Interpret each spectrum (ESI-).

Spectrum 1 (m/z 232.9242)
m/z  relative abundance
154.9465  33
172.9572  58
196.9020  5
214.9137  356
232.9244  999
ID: Reads as inorganic or metal-containing ion. tR 0.6 min. CE 30.

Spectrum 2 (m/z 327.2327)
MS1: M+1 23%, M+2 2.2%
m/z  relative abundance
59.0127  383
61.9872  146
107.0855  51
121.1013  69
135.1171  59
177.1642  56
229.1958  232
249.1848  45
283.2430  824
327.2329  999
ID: No formula scored well. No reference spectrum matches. tR 0.6 min. CE 30.

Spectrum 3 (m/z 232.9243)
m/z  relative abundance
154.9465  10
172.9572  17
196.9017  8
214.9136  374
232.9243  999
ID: Reads as inorganic or metal-containing ion. tR 0.4 min. CE 30.

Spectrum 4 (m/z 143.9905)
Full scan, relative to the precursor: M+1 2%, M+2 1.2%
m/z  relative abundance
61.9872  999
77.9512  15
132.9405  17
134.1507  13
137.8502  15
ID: Reads as inorganic or metal-containing ion. tR 0.4 min. CE 30.

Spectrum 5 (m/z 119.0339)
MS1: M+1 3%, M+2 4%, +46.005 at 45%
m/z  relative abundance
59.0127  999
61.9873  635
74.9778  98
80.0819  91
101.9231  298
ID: Possibly a dimer of the ion at 59.0127. Losses from the precursor: C2H4O2 to 59.0127. No formula scored well. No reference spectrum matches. tR 0.4 min. CE 30.

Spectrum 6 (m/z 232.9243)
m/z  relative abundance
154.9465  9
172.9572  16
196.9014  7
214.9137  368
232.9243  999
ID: Reads as inorganic or metal-containing ion. tR 0.4 min. CE 30.

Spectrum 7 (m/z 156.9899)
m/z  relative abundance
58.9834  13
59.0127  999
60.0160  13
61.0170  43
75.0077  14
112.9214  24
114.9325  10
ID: Losses from the precursor: H3PO4 to 59.0127. No formula scored well. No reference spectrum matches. The spectrum may be mixed. tR 0.4 min. CE 30.

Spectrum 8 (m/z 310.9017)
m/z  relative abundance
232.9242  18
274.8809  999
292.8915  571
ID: Best ion formula, uncertain: C5H5Cl2O9S-. Another ion of the same compound would help confirm this. tR 0.4 min. CE 30.

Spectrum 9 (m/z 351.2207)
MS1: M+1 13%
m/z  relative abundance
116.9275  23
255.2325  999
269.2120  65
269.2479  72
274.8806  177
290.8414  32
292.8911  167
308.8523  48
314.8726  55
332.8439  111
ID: Best ion formula, uncertain: C17H35O5S-. Another ion of the same compound would help confirm this. tR 0.4 min. CE 30.

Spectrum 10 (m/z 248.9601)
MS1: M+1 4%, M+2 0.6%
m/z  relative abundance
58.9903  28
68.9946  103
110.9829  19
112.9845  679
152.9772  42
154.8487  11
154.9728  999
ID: Reads as inorganic or metal-containing ion. tR 0.6 min. CE 30.

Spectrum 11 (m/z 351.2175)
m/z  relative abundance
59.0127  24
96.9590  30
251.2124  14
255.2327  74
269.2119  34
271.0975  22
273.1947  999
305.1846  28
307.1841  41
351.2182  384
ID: Ranked ion formulas (unconfirmed): C21H27N4O- (55% of fragment height). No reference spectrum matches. tR 0.6 min. CE 30.

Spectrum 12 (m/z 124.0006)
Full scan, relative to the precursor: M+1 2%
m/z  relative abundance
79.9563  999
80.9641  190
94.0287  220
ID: Reads as inorganic or metal-containing ion. tR 0.4 min. CE 30.

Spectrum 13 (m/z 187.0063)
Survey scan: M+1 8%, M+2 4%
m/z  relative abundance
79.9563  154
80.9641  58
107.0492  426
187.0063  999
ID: Losses from the precursor: SO3 to 107.0492. Likely p-Cresol sulfate, Cc1ccc(OS(=O)(=O)O)cc1 (C7H8O4S, [M-H]-). Class: Organic sulfuric acids and derivatives. tR 0.5 min. CE 30.
Structure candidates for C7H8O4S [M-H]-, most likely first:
  p-Cresol sulfate, Cc1ccc(OS(=O)(=O)O)cc1, p=74%
  o-cresol sulfate, Cc1ccccc1OS(=O)(=O)O, p=5%
  not listed, p=21%

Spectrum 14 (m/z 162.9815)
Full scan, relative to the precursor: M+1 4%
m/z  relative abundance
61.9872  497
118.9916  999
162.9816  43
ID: Losses from the precursor: CO2 to 118.9916. Best ion formula, uncertain: C3F5O2-. This scan alone may not settle the call. tR 0.3 min. CE 30.

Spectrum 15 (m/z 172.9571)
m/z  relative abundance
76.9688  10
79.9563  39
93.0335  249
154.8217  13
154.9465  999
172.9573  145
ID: Reads as inorganic or metal-containing ion. tR 0.6 min. CE 30.

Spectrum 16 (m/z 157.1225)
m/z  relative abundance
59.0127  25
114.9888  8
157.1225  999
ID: C9H17O2-; most likely C9H18O2 as [M-H]-. No structure assigned. This scan alone may not settle the call. tR 0.6 min. CE 30.
Structure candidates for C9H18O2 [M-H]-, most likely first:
  Heptyl acetate, CCCCCCCOC(C)=O, p=25%
  3,5,5-trimethyl-hexanoic acid, CC(CC(=O)O)CC(C)(C)C, p=6%
  not listed, p=69%

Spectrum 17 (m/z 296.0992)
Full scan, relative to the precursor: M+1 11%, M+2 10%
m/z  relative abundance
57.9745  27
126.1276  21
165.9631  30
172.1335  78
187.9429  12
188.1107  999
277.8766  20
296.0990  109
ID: Ranked ion formulas (unconfirmed): C11H22NO4S2- (87% of fragment height). If right, neutral C11H23NO4S2, [M-H]-. Under C11H22NO4S2-: main product ions: 188.1107 C9H18NOS-, 172.1335 C9H18NO2-. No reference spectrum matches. tR 0.5 min. CE 30.

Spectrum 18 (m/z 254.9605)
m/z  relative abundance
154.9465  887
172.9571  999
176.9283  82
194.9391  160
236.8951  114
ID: Reads as inorganic or metal-containing ion. The spectrum may be mixed. tR 0.4 min. CE 30.

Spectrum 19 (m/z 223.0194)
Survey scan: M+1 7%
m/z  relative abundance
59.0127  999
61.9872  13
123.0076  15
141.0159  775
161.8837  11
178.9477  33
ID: Reads as salt cluster ion (C6H9O6Na2-). tR 0.4 min. CE 30.

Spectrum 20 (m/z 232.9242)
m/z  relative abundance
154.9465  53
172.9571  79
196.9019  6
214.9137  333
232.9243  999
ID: Reads as inorganic or metal-containing ion. The spectrum may be mixed. tR 0.5 min. CE 30.

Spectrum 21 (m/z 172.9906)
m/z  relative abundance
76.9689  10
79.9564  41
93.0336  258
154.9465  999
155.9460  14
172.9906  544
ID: Composition C6H5O4S-; not identified further. Some main peaks are unassigned, so the spectrum may be mixed. The spectrum may be mixed. tR 0.6 min. CE 30.

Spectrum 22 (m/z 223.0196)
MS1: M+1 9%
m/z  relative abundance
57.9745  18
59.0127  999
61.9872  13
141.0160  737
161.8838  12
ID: Reads as salt cluster ion (C6H9O6Na2-). tR 0.3 min. CE 30.

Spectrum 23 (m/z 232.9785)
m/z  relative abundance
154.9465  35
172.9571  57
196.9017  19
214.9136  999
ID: Reads as inorganic or metal-containing ion. The spectrum may be mixed. tR 0.4 min. CE 30.

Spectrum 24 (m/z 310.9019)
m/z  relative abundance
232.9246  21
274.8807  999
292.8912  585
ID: Best ion formula, uncertain: C5H5Cl2O9S-. Another ion of the same compound would help confirm this. tR 0.3 min. CE 30.

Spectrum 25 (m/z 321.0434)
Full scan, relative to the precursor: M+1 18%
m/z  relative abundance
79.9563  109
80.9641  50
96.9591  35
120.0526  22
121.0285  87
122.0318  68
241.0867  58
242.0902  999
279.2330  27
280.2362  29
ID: Fragments: 121.0285 C7H5O2-, 80.9641 HO3S-. C15H13O6S-; most likely C15H14O6S as [M-H]-. No structure assigned. Some main peaks are unassigned, so the spectrum may be mixed. tR 0.5 min. CE 30.

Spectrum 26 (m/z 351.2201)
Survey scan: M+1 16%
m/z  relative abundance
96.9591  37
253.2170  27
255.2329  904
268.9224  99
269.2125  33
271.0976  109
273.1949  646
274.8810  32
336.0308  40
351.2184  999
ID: Best ion formula, uncertain: C17H35O5S-. Another ion of the same compound would help confirm this. tR 0.6 min. CE 30.

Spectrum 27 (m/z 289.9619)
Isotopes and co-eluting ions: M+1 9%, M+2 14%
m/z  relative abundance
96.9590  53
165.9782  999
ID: C9H8NO4S3-; most likely C9H9NO4S3 as [M-H]-. No structure assigned. tR 0.5 min. CE 30.
Structure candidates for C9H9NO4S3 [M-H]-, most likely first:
  O=S(=O)(O)OCCSc1nc2ccccc2s1 (in silico), p=21%
  not listed, p=79%

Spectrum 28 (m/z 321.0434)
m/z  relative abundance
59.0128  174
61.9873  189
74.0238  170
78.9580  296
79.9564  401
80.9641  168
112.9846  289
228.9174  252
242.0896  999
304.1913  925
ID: Best ion formula, uncertain: C15H13O6S-. This scan alone may not settle the call. Some main peaks are unassigned, so the spectrum may be mixed. The spectrum may be mixed. tR 0.6 min. CE 30.

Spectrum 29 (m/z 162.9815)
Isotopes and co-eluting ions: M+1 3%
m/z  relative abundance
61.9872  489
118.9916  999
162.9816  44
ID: Losses from the precursor: CO2 to 118.9916. Best ion formula, uncertain: C3F5O2-. This scan alone may not settle the call. tR 0.4 min. CE 30.

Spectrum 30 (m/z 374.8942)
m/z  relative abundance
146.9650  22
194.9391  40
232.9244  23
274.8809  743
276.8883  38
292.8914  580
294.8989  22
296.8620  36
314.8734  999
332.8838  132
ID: Reads as inorganic or metal-containing ion. tR 0.4 min. CE 30.

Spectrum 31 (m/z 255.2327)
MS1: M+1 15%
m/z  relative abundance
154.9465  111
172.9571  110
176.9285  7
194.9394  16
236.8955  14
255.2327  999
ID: C16H31O2-; most likely C16H32O2 as [M-H]-. No structure assigned. tR 0.3 min. CE 30.

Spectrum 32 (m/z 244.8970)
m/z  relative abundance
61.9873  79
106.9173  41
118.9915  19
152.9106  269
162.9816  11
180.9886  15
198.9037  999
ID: Reads as inorganic or metal-containing ion. tR 0.3 min. CE 30.

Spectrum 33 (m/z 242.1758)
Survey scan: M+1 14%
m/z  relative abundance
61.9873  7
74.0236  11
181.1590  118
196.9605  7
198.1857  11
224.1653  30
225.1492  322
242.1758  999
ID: Best ion formula, uncertain: C13H24NO3-. The call may need more than this one scan. tR 0.6 min. CE 30.

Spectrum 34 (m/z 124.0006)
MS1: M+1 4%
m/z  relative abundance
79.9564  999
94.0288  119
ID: Reads as inorganic or metal-containing ion. tR 0.3 min. CE 30.

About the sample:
Organism or sample type: Mus musculus
MS platform: Thermo Q Exactive HF-X Orbitrap
Extract: acetonitrile/methanol/water 4/4/2
Treatment: fasting 18 h
Genotype: hepatic Pptc7 knockout
Material: Liver
Method: HILIC negative mode
Study: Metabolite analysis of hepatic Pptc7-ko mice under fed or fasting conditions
